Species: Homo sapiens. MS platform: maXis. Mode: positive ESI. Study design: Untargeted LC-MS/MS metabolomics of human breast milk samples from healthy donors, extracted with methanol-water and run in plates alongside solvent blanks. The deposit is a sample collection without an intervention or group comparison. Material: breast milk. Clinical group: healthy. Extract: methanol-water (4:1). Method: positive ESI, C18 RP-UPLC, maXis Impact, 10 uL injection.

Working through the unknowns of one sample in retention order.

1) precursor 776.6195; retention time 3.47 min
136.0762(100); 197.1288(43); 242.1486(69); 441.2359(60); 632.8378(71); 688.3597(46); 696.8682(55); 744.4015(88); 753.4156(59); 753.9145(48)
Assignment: Small ions: 136.0762 C8H10NO+.

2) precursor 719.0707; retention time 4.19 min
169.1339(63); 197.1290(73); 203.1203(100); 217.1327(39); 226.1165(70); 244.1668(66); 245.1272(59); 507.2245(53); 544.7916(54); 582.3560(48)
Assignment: Unknown.

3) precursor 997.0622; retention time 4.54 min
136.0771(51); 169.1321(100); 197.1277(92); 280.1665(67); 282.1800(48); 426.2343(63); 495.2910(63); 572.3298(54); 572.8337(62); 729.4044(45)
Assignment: Small ions: 136.0771 C8H10NO+.

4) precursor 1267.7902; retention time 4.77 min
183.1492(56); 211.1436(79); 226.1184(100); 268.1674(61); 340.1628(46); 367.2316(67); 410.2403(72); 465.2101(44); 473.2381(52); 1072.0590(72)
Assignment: Unassigned.

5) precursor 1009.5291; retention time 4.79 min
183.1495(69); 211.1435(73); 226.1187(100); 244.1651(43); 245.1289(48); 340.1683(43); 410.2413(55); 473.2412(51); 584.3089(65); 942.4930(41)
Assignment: Unknown.

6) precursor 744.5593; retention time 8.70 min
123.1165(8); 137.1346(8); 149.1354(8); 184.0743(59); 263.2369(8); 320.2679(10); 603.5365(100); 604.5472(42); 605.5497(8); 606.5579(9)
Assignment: Small ions: 123.1165 C9H15+.
